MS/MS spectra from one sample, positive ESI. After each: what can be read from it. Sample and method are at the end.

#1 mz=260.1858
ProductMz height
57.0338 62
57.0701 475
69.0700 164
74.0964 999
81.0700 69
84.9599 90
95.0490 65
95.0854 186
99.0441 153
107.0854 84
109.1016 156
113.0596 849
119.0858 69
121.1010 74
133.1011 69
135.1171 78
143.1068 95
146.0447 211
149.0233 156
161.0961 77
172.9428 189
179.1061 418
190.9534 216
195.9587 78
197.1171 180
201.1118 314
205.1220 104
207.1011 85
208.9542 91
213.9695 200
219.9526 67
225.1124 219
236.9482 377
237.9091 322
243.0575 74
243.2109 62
Best ion formula, uncertain: C13H26NO4+. RT 2.1 min.
Fragment ions: m/z 201.1118 C10H17O4+ (C3H9N lost) | m/z 197.1171 C11H17O3+ (C2H9NO lost) | m/z 179.1061 C11H15O2+ (C2H11NO2 lost) | m/z 161.0961 C11H13O+ (C2H13NO3 lost) | m/z 146.0447 C5H8NO4+ (C8H18 lost) | m/z 143.1068 C8H15O2+ (C5H11NO2 lost) | m/z 135.1171 C10H15+ (C3H11NO4 lost) | m/z 133.1011 C10H13+ (C3H13NO4 lost) | m/z 119.0858 C9H11+ (C4H15NO4 lost) | m/z 113.0596 C6H9O2+ (C7H17NO2 lost) | m/z 109.1016 C8H13+ (C5H13NO4 lost) | m/z 107.0854 C8H11+ (C5H15NO4 lost) | m/z 99.0441 C5H7O2+ (C8H19NO2 lost) | m/z 95.0854 C7H11+ (C6H15NO4 lost) | m/z 95.0490 C6H7O+ (C7H19NO3 lost) | m/z 81.0700 C6H9+ (C7H17NO4 lost) | m/z 74.0964 C4H12N+ (C9H14O4 lost) | m/z 69.0700 C5H9+ (C8H17NO4 lost) | m/z 57.0701 C4H9+ | m/z 57.0338 C3H5O+

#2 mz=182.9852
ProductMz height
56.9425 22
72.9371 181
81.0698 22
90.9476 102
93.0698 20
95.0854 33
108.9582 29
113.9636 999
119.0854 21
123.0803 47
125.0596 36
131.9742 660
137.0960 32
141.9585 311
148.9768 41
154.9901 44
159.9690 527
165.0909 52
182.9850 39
Reads as inorganic or metal-containing ion. RT 2.0 min.

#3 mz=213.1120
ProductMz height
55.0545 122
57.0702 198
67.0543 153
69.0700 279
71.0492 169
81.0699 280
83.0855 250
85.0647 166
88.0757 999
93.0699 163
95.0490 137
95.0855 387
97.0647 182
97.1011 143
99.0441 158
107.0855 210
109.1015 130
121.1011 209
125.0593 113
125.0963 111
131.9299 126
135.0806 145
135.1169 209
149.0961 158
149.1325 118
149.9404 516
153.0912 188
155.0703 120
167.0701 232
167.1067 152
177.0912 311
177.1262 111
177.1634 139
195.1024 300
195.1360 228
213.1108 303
Likely formula C11H16O4 ([M+H]+, ion C11H17O4+). RT 2.1 min.
Fragment ions: m/z 213.1108 precursor | m/z 195.1024 C11H15O3+ (H2O lost) | m/z 177.0912 C11H13O2+ (2 H2O lost) | m/z 167.1067 C10H15O2+ (CH2O2 lost) | m/z 167.0701 C9H11O3+ (C2H6O lost) | m/z 155.0703 C8H11O3+ (C3H6O lost) | m/z 153.0912 C9H13O2+ (C2H4O2 lost) | m/z 149.0961 C10H13O+ (CH2O2 + H2O lost) | m/z 135.1169 C10H15+ (CH2O4 lost) | m/z 135.0806 C9H11O+ (C2H6O3 lost) | m/z 125.0963 C8H13O+ (C3H4O3 lost) | m/z 125.0593 C7H9O2+ (C4H8O2 lost) | m/z 109.1015 C8H13+ (C3H4O4 lost) | m/z 107.0855 C8H11+ (C3H6O4 lost) | m/z 99.0441 C5H7O2+ (C6H10O2 lost) | m/z 97.1011 C7H13+ (C4H4O4 lost) | m/z 97.0647 C6H9O+ (C5H8O3 lost) | m/z 95.0855 C7H11+ (C4H6O4 lost) | m/z 95.0490 C6H7O+ (C5H10O3 lost) | m/z 93.0699 C7H9+ (C4H8O4 lost) | m/z 85.0647 C5H9O+ (C6H8O3 lost) | m/z 83.0855 C6H11+ (C5H6O4 lost) | m/z 81.0699 C6H9+ (C5H8O4 lost) | m/z 71.0492 C4H7O+ (C7H10O3 lost) | m/z 69.0700 C5H9+ (C6H8O4 lost) | m/z 67.0543 C5H7+ (C6H10O4 lost) | m/z 57.0702 C4H9+ (C7H8O4 lost) | m/z 55.0545 C4H7+ (C7H10O4 lost)

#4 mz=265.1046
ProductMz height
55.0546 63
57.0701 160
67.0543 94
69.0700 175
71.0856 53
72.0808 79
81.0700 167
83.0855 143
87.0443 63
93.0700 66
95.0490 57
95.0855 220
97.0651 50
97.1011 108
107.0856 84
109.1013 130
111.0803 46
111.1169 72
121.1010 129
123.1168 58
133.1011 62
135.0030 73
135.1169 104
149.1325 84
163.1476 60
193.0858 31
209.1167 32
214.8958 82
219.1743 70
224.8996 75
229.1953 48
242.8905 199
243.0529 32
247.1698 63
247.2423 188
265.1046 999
Fragments with one fitting formula: 135.1169 C10H15+, 133.1011 C10H13+, 123.1168 C9H15+, 111.1169 C8H15+, 111.0803 C7H11O+, 109.1013 C8H13+, 107.0856 C8H11+, 97.1011 C7H13+, 97.0651 C6H9O+, 95.0855 C7H11+, 95.0490 C6H7O+, 93.0700 C7H9+, 87.0443 C4H7O2+, 83.0855 C6H11+, 81.0700 C6H9+, 72.0808 C4H10N+, 71.0856 C5H11+, 69.0700 C5H9+, 67.0543 C5H7+, 57.0701 C4H9+, 55.0546 C4H7+. RT 2.0 min.

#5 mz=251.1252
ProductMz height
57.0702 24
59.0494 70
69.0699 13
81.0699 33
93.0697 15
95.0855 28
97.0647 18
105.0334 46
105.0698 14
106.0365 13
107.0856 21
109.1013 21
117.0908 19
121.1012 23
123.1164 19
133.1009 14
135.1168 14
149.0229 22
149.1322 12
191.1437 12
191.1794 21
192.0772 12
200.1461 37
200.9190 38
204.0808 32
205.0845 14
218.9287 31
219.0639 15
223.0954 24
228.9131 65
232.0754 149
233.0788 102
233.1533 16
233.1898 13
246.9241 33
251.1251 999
Best ion formula, uncertain: C12H20NaO4+. RT 2.1 min.

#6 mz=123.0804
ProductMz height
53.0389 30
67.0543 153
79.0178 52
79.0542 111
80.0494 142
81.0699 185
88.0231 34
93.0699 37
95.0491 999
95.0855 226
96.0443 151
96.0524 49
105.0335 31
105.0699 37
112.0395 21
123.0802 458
Likely formula C8H10O ([M+H]+, ion C8H11O+). RT 2.1 min.
Fragment ions: m/z 123.0802 precursor | m/z 95.0855 C7H11+ (CO lost) | m/z 95.0491 C6H7O+ (C2H4 lost) | m/z 81.0699 C6H9+ (C2H2O lost) | m/z 79.0542 C6H7+ (C2H4O lost) | m/z 79.0178 C5H3O+ (C3H8 lost) | m/z 67.0543 C5H7+ (C3H4O lost)

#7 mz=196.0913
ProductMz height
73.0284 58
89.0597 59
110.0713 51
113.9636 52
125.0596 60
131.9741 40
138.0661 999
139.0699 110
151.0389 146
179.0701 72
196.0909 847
Fragments with one fitting formula: 110.0713 C5H8N3+. RT 2.0 min.

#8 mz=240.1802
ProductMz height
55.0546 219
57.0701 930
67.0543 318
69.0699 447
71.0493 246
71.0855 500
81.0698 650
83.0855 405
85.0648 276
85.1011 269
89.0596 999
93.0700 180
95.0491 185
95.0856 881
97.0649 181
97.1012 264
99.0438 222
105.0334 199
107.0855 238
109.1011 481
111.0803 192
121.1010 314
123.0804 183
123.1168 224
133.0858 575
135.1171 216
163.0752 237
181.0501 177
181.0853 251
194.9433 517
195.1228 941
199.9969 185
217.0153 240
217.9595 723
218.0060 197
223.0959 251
Likely formula C10H22O5 ([M+NH4]+, ion C10H26NO5+). This scan alone may not settle the call. RT 2.1 min.
Structure candidates for C10H22O5 [M+NH4]+, most likely first: 26% 3,6,9,12-Tetraoxatetradecan-1-ol, CCOCCOCCOCCOCCO | 74% not listed
Fragment ions: m/z 195.1228 C8H19O5+ (C2H7N lost) | m/z 123.1168 C9H15+ (CH11NO5 lost) | m/z 123.0804 C8H11O+ (C2H15NO4 lost) | m/z 111.0803 C7H11O+ (C3H15NO4 lost) | m/z 109.1011 C8H13+ (C2H13NO5 lost) | m/z 107.0855 C8H11+ (C2H15NO5 lost) | m/z 99.0438 C5H7O2+ (C5H19NO3 lost) | m/z 97.1012 C7H13+ (C3H13NO5 lost) | m/z 97.0649 C6H9O+ (C4H17NO4 lost) | m/z 95.0856 C7H11+ (C3H15NO5 lost) | m/z 95.0491 C6H7O+ (C4H19NO4 lost) | m/z 93.0700 C7H9+ (C3H17NO5 lost) | m/z 89.0596 C4H9O2+ (C6H17NO3 lost) | m/z 85.1011 C6H13+ (C4H13NO5 lost) | m/z 85.0648 C5H9O+ (C5H17NO4 lost) | m/z 83.0855 C6H11+ (C4H15NO5 lost) | m/z 81.0698 C6H9+ (C4H17NO5 lost) | m/z 71.0855 C5H11+ (C5H15NO5 lost) | m/z 71.0493 C4H7O+ (C6H19NO4 lost) | m/z 69.0699 C5H9+ (C5H17NO5 lost) | m/z 67.0543 C5H7+ (C5H19NO5 lost) | m/z 57.0701 C4H9+ (C6H17NO5 lost) | m/z 55.0546 C4H7+ (C6H19NO5 lost)

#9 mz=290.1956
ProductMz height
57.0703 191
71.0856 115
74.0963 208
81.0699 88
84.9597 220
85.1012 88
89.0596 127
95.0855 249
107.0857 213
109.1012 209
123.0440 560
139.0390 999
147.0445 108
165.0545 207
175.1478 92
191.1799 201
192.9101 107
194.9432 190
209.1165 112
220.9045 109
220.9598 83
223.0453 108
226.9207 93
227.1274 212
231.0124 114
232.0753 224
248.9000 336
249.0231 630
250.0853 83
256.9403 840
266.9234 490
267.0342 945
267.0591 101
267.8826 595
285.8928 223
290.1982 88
Best ion formula, uncertain: C14H28NO5+. This scan alone may not settle the call. Much of the strong signal is not assigned to this ion. RT 2.1 min.

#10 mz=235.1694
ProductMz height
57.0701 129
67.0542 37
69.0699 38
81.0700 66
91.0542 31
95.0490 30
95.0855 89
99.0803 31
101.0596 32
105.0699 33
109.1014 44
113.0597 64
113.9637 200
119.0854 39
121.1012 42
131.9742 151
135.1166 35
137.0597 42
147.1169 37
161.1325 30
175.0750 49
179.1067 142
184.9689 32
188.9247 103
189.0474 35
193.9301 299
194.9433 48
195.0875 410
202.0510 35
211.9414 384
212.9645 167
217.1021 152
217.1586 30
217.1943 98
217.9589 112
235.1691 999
Likely formula C15H22O2 ([M+H]+, ion C15H23O2+). Much of the strong signal is not assigned to this ion. RT 2.1 min.

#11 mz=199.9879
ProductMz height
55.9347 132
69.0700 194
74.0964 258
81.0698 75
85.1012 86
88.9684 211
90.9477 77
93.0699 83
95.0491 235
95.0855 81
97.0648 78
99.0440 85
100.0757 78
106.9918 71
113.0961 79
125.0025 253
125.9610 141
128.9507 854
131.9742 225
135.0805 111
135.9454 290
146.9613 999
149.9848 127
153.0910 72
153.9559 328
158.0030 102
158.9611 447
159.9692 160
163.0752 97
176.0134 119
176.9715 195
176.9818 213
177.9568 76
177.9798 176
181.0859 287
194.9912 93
Reads as inorganic or metal-containing ion. RT 2.1 min.

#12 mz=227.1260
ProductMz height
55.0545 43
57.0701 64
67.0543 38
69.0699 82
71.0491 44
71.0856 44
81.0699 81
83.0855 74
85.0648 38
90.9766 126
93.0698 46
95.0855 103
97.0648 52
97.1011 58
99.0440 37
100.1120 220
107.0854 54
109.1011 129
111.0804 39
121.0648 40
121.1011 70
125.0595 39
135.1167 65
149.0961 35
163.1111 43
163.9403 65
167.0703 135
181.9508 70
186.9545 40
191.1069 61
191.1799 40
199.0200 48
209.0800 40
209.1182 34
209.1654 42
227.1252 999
Best ion formula, uncertain: C10H20NaO4+. The call may need more than this one scan. RT 2.0 min.
Fragment ions: m/z 227.1252 precursor | m/z 149.0961 C10H13O+ (H7NaO3 lost) | m/z 135.1167 C10H15+ (H5NaO4 lost) | m/z 125.0595 C7H9O2+ (C3H11NaO2 lost) | m/z 121.0648 C8H9O+ (C2H11NaO3 lost) | m/z 111.0804 C7H11O+ (C3H9NaO3 lost) | m/z 109.1011 C8H13+ (C2H7NaO4 lost) | m/z 107.0854 C8H11+ (C2H9NaO4 lost) | m/z 99.0440 C5H7O2+ (C5H13NaO2 lost) | m/z 97.1011 C7H13+ (C3H7NaO4 lost) | m/z 97.0648 C6H9O+ (C4H11NaO3 lost) | m/z 95.0855 C7H11+ (C3H9NaO4 lost) | m/z 93.0698 C7H9+ (C3H11NaO4 lost) | m/z 85.0648 C5H9O+ (C5H11NaO3 lost) | m/z 83.0855 C6H11+ (C4H9NaO4 lost) | m/z 81.0699 C6H9+ (C4H11NaO4 lost) | m/z 71.0856 C5H11+ (C5H9NaO4 lost) | m/z 71.0491 C4H7O+ (C6H13NaO3 lost) | m/z 69.0699 C5H9+ (C5H11NaO4 lost) | m/z 67.0543 C5H7+ (C5H13NaO4 lost) | m/z 57.0701 C4H9+ (C6H11NaO4 lost) | m/z 55.0545 C4H7+ (C6H13NaO4 lost)

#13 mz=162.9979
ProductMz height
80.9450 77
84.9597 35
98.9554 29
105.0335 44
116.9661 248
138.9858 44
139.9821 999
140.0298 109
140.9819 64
Reads as inorganic or metal-containing ion. RT 2.1 min.

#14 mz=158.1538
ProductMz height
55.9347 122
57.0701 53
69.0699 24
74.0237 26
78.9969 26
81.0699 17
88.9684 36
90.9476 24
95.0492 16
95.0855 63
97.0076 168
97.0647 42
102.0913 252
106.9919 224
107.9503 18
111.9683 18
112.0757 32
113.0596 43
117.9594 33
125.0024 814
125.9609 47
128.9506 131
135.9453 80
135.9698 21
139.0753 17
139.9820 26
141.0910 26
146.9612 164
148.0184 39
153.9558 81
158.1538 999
Best ion formula, uncertain: C9H20NO+. Much of the strong signal is not assigned to this ion. RT 2.1 min.

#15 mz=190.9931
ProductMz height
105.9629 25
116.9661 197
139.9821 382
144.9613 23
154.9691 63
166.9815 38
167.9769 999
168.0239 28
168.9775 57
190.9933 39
Reads as inorganic or metal-containing ion. RT 2.1 min.

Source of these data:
Mass spectrometer: Q Exactive
Method: C18 positive ESI Q Exactive Plus
Run type: blank
Project: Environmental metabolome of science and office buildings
Tags: built environment
MassIVE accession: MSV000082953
